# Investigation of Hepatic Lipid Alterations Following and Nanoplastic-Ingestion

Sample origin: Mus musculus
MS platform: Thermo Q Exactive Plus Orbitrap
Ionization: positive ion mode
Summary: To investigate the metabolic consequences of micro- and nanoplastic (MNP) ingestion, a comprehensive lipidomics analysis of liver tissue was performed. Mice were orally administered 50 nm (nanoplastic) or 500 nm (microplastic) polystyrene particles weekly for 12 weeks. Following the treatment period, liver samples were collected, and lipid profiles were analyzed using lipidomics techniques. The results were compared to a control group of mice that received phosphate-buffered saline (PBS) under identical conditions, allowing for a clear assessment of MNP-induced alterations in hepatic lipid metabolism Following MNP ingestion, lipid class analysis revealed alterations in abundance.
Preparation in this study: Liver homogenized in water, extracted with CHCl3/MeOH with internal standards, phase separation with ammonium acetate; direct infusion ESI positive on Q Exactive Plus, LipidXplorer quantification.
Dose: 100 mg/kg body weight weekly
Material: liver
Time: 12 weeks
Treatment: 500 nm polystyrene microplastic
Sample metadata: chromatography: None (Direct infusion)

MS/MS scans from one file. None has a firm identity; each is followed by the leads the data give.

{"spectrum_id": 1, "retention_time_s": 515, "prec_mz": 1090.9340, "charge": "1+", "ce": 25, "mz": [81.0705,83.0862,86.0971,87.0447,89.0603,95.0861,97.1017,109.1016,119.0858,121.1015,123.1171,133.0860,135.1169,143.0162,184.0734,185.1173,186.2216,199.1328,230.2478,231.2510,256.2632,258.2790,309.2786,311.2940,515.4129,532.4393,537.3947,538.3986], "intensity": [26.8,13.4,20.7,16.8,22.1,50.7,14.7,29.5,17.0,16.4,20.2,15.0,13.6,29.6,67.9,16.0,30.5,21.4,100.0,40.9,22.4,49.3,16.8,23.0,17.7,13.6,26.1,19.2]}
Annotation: Low-mass fragments fit 109.1016 C8H13+, 97.1017 C7H13+, 95.0861 C7H11+, 89.0603 C4H9O2+, 87.0447 C4H7O2+, 86.0971 C5H12N+, 83.0862 C6H11+, 81.0705 C6H9+. Possible markers: 89.0603 (polyethylene glycol unit).

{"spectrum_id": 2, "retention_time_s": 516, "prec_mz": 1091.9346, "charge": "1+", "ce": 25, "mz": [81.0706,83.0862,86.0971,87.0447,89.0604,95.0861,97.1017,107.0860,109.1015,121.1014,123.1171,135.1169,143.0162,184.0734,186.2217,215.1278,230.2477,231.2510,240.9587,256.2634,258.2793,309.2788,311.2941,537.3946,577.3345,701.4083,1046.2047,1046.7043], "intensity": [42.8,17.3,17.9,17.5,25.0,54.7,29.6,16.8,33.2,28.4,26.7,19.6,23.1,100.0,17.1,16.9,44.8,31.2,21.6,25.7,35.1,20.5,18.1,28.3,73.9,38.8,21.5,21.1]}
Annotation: Low-mass fragments fit 109.1015 C8H13+, 107.0860 C8H11+, 97.1017 C7H13+, 95.0861 C7H11+, 89.0604 C4H9O2+, 87.0447 C4H7O2+, 86.0971 C5H12N+, 83.0862 C6H11+, 81.0706 C6H9+. Possible markers: 89.0604 (polyethylene glycol unit).

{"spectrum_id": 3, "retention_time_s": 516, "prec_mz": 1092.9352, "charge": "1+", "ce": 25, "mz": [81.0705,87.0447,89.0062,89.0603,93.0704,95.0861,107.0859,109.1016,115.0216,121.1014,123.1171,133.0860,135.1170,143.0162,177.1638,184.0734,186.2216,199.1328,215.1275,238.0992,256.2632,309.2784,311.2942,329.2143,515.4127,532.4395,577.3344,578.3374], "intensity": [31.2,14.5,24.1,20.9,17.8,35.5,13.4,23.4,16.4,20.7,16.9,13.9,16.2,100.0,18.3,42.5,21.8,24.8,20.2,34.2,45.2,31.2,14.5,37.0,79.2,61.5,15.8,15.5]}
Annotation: Low-mass fragments fit 109.1016 C8H13+, 107.0859 C8H11+, 95.0861 C7H11+, 93.0704 C7H9+, 89.0603 C4H9O2+, 87.0447 C4H7O2+, 81.0705 C6H9+. Possible markers: 89.0603 (polyethylene glycol unit).

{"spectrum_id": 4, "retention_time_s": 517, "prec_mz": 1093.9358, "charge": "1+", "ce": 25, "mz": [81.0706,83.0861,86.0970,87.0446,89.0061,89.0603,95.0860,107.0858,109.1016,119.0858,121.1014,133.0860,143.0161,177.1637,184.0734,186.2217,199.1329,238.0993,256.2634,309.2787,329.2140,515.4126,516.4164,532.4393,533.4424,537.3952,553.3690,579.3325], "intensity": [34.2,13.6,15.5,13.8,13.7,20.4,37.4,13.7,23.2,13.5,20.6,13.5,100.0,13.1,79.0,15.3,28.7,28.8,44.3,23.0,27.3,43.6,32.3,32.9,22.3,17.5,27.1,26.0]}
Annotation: Low-mass fragments fit 109.1016 C8H13+, 107.0858 C8H11+, 95.0860 C7H11+, 89.0603 C4H9O2+, 87.0446 C4H7O2+, 86.0970 C5H12N+, 83.0861 C6H11+, 81.0706 C6H9+. Possible markers: 89.0603 (polyethylene glycol unit).

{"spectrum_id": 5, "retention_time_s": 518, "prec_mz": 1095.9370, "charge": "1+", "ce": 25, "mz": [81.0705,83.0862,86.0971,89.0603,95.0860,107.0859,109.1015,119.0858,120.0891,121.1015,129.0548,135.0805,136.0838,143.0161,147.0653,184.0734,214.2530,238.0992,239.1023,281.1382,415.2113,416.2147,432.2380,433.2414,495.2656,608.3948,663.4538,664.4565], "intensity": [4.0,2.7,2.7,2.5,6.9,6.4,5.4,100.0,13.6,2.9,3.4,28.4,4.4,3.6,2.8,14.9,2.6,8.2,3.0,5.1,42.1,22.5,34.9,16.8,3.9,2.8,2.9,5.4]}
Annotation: Low-mass fragments fit 109.1015 C8H13+, 107.0859 C8H11+, 95.0860 C7H11+.

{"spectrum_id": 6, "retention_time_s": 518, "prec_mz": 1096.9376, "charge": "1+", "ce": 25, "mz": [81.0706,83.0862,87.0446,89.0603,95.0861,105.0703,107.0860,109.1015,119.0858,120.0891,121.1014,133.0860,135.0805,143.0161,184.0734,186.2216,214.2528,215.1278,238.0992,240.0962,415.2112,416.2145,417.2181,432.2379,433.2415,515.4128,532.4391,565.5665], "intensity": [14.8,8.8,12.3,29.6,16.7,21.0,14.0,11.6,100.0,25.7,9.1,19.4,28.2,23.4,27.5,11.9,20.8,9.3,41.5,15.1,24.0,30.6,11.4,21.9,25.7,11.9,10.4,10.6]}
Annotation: Low-mass fragments fit 109.1015 C8H13+, 107.0860 C8H11+, 105.0703 C8H9+, 95.0861 C7H11+, 89.0603 C4H9O2+, 87.0446 C4H7O2+, 83.0862 C6H11+, 81.0706 C6H9+. Possible markers: 89.0603 (polyethylene glycol unit).

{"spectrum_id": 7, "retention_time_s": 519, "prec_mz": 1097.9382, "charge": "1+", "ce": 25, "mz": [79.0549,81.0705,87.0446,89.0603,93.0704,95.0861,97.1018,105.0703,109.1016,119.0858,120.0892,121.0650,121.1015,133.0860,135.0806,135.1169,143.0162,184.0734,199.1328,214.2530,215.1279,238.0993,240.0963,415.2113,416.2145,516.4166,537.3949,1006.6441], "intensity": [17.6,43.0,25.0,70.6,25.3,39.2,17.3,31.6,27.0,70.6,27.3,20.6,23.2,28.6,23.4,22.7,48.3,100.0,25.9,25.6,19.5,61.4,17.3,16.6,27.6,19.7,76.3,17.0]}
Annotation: Low-mass fragments fit 109.1016 C8H13+, 105.0703 C8H9+, 97.1018 C7H13+, 95.0861 C7H11+, 93.0704 C7H9+, 89.0603 C4H9O2+, 87.0446 C4H7O2+, 81.0705 C6H9+, 79.0549 C6H7+. Possible markers: 89.0603 (polyethylene glycol unit).

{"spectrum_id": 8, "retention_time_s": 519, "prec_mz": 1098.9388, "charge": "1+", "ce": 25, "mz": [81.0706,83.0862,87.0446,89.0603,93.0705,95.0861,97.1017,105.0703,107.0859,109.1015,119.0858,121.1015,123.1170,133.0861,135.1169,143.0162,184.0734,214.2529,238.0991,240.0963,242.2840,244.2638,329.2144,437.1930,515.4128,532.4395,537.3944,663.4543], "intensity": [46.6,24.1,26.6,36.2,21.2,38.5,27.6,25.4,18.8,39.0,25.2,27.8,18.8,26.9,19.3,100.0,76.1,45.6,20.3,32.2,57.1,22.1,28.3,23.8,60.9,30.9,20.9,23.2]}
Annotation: Low-mass fragments fit 109.1015 C8H13+, 107.0859 C8H11+, 105.0703 C8H9+, 97.1017 C7H13+, 95.0861 C7H11+, 93.0705 C7H9+, 89.0603 C4H9O2+, 87.0446 C4H7O2+, 83.0862 C6H11+, 81.0706 C6H9+. Possible markers: 89.0603 (polyethylene glycol unit).

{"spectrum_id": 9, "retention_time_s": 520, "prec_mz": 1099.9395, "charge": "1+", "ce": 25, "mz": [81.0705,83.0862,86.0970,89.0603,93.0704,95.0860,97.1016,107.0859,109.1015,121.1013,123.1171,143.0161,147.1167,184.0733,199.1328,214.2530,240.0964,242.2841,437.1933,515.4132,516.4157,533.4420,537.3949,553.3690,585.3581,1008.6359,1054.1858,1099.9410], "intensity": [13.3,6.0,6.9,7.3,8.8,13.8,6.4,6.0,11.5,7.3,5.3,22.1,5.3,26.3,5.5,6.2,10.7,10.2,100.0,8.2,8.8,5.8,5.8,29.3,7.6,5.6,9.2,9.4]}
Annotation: Low-mass fragments fit 109.1015 C8H13+, 107.0859 C8H11+, 97.1016 C7H13+, 95.0860 C7H11+, 93.0704 C7H9+, 89.0603 C4H9O2+, 86.0970 C5H12N+, 83.0862 C6H11+, 81.0705 C6H9+.

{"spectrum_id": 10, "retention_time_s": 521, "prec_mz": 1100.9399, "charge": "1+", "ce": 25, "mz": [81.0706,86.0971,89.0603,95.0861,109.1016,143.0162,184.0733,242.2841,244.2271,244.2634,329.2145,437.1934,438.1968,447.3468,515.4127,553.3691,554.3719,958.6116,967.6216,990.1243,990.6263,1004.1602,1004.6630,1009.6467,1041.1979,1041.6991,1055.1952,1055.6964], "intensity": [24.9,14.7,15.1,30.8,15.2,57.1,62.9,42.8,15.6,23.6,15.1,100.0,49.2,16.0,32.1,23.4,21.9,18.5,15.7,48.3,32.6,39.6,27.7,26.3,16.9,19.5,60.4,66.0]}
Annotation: Low-mass fragments fit 109.1016 C8H13+, 95.0861 C7H11+, 89.0603 C4H9O2+, 86.0971 C5H12N+, 81.0706 C6H9+. Possible markers: 89.0603 (polyethylene glycol unit).

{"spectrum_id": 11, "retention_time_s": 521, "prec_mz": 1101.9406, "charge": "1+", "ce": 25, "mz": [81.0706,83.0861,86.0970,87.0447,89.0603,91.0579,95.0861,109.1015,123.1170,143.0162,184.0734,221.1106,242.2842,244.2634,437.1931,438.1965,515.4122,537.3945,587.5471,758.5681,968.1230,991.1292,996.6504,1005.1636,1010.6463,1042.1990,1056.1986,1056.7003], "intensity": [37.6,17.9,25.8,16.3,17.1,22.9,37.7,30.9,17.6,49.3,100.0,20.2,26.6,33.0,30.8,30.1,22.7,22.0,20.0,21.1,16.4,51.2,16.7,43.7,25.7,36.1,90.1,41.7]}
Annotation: Low-mass fragments fit 109.1015 C8H13+, 95.0861 C7H11+, 89.0603 C4H9O2+, 87.0447 C4H7O2+, 86.0970 C5H12N+, 83.0861 C6H11+, 81.0706 C6H9+. Possible markers: 89.0603 (polyethylene glycol unit).

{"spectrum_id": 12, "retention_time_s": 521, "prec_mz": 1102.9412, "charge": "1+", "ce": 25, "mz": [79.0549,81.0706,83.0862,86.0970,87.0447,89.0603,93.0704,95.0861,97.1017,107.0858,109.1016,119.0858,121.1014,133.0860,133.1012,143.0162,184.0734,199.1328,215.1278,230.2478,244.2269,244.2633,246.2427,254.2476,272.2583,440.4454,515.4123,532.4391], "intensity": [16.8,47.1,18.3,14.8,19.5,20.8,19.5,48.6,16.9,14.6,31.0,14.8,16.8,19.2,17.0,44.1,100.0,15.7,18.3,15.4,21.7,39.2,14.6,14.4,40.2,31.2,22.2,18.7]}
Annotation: Low-mass fragments fit 109.1016 C8H13+, 107.0858 C8H11+, 97.1017 C7H13+, 95.0861 C7H11+, 93.0704 C7H9+, 89.0603 C4H9O2+, 87.0447 C4H7O2+, 86.0970 C5H12N+, 83.0862 C6H11+, 81.0706 C6H9+, 79.0549 C6H7+. Possible markers: 89.0603 (polyethylene glycol unit).

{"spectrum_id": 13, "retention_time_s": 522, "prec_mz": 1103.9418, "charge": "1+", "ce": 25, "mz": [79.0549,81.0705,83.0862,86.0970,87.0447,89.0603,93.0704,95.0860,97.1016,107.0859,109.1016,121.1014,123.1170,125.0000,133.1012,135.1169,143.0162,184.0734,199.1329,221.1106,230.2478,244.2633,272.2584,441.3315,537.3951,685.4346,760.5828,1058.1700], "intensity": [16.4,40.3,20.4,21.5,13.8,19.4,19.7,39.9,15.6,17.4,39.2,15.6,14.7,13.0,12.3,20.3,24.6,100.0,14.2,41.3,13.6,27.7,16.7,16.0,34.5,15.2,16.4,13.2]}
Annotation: Low-mass fragments fit 109.1016 C8H13+, 107.0859 C8H11+, 97.1016 C7H13+, 95.0860 C7H11+, 93.0704 C7H9+, 89.0603 C4H9O2+, 87.0447 C4H7O2+, 86.0970 C5H12N+, 83.0862 C6H11+, 81.0705 C6H9+, 79.0549 C6H7+. Possible markers: 89.0603 (polyethylene glycol unit).

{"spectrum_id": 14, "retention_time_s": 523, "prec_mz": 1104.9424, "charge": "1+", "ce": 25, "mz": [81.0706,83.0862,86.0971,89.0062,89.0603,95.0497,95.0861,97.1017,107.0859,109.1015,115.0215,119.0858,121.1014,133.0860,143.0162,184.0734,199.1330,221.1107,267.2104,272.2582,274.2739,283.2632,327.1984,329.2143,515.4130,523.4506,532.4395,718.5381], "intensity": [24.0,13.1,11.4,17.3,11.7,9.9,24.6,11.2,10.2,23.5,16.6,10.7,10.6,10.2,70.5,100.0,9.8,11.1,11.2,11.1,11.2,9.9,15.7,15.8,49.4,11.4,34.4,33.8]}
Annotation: Low-mass fragments fit 109.1015 C8H13+, 107.0859 C8H11+, 97.1017 C7H13+, 95.0861 C7H11+, 95.0497 C6H7O+, 89.0603 C4H9O2+, 86.0971 C5H12N+, 83.0862 C6H11+, 81.0706 C6H9+.

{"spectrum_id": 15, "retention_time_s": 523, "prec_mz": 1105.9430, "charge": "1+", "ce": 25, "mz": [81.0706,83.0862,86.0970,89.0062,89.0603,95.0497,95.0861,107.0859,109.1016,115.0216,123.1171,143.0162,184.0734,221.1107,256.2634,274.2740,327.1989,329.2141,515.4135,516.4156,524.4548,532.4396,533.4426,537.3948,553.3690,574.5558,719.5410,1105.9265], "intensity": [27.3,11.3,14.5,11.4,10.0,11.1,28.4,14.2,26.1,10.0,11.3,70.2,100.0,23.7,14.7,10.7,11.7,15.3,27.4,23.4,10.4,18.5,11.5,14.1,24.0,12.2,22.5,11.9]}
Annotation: Low-mass fragments fit 109.1016 C8H13+, 107.0859 C8H11+, 95.0861 C7H11+, 95.0497 C6H7O+, 89.0603 C4H9O2+, 86.0970 C5H12N+, 83.0862 C6H11+, 81.0706 C6H9+.
